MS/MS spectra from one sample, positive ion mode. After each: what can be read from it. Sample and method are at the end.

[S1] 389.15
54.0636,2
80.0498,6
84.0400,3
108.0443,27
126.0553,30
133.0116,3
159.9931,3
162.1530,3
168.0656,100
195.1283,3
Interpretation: Small ions: 168.0656 C8H10NO3+, 126.0553 C6H8NO2+, 108.0443 C6H6NO+, 80.0498 C5H6N+. RT = 10.9 min

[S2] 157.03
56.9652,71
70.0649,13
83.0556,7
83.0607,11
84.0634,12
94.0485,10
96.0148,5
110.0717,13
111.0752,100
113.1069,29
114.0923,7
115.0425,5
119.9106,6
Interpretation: Small ions: 83.0607 C4H7N2+. RT = 13.4 min

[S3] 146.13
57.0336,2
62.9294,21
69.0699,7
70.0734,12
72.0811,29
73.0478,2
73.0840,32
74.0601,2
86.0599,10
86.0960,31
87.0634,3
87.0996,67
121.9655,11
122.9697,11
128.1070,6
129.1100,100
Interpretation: Small ions: 86.0960 C5H12N+, 86.0599 C4H8NO+, 72.0811 C4H10N+, 69.0699 C5H9+. RT = 16.3 min

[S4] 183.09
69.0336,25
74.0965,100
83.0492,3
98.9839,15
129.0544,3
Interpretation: Small ions: 74.0965 C4H12N+. RT = 12.4 min

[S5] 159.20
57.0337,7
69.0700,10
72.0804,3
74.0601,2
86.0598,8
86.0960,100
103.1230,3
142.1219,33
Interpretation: No annotation. RT = 15.7 min

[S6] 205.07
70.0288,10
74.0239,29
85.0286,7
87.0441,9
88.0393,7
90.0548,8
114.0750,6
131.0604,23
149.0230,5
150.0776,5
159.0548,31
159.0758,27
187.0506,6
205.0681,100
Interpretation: Small ions: 159.0548 C9H7N2O+, 88.0393 C3H6NO2+, 87.0441 C4H7O2+, 85.0286 C4H5O2+, 74.0239 C2H4NO2+, 70.0288 C3H4NO+. RT = 12.1 min

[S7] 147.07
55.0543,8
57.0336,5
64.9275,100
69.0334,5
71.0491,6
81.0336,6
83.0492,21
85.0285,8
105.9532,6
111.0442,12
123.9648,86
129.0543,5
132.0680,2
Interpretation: Small ions: 71.0491 C4H7O+, 55.0543 C4H7+. RT = 10.1 min

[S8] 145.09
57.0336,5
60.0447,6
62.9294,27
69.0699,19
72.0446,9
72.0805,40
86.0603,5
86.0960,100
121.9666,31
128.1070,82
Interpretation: Small ions: 86.0960 C5H12N+, 72.0805 C4H10N+. RT = 16.4 min

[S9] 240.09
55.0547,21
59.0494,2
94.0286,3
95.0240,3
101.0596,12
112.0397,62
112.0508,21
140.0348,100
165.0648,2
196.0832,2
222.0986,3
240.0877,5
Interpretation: Small ions: 112.0508 C4H6N3O+, 101.0596 C5H9O2+, 55.0547 C4H7+. RT = 11.2 min

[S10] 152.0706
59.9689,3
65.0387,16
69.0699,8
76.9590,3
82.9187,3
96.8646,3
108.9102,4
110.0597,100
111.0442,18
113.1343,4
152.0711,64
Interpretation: Small ions: 111.0442 C6H7O2+, 110.0597 C6H8NO+, 69.0699 C5H9+, 65.0387 C5H5+. RT = 17.1 min

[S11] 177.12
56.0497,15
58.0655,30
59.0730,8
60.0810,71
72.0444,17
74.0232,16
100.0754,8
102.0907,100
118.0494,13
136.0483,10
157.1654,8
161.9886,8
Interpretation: Unassigned. RT = 12.2 min

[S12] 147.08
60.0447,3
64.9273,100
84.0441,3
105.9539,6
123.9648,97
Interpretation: Likely inorganic or metal-containing ion. RT = 12.9 min

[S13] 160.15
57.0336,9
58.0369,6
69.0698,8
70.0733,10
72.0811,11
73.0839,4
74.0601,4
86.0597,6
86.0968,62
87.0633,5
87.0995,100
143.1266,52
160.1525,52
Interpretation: No annotation. RT = 15.6 min

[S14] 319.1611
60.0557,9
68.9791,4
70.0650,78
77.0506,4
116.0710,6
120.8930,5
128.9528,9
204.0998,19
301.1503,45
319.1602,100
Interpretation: Small ions: 116.0710 C5H10NO2+, 70.0650 C4H8N+. RT = 16.9 min

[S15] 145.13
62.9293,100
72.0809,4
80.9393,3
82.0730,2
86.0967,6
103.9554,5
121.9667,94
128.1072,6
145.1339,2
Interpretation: Unassigned. RT = 17.3 min

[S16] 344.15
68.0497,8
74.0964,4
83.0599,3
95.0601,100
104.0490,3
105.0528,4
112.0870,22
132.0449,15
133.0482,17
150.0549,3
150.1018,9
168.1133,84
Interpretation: Small ions: 168.1133 C8H14N3O+, 112.0870 C5H10N3+, 95.0601 C5H7N2+, 68.0497 C4H6N+. RT = 9.6 min

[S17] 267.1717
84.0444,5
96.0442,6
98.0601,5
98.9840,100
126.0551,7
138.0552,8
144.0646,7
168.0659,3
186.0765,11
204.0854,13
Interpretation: Small ions: 138.0552 C7H8NO2+, 126.0551 C6H8NO2+, 96.0442 C5H6NO+, 84.0444 C4H6NO+. RT = 11.5 min

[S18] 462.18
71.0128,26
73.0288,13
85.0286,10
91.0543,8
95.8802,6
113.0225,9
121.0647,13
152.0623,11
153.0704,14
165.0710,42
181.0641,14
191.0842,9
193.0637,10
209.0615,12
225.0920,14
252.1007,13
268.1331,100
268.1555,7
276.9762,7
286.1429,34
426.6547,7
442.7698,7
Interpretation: Small ions: 153.0704 C12H9+, 121.0647 C8H9O+, 91.0543 C7H7+, 85.0286 C4H5O2+, 73.0288 C3H5O2+, 71.0128 C3H3O2+. RT = 9.9 min

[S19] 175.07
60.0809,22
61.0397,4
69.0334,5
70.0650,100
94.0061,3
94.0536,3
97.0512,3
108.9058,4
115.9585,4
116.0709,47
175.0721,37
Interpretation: Small ions: 116.0709 C5H10NO2+, 70.0650 C4H8N+, 69.0334 C4H5O+, 60.0809 C3H10N+. RT = 15.0 min

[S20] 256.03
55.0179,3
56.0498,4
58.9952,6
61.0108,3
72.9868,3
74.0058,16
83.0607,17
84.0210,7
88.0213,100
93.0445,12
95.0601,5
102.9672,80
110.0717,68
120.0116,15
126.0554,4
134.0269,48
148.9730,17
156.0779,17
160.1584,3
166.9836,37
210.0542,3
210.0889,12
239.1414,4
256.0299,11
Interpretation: Unknown. RT = 11.7 min

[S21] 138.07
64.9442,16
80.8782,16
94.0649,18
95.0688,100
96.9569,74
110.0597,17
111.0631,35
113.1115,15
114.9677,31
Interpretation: No confident match or formula. RT = 22.8 min

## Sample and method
Source: Homo sapiens
MS platform: Q Exactive
Preparation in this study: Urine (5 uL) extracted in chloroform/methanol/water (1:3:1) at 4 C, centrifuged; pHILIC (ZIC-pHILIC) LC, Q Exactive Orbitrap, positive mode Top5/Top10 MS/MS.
Smoking: ExSmoker
Method: pHILIC, Q Exactive, positive mode MS/MS
Clinical group: resistant hypertension patients
Extract: chloroform/methanol/water (1:3:1)
Material: urine
Title: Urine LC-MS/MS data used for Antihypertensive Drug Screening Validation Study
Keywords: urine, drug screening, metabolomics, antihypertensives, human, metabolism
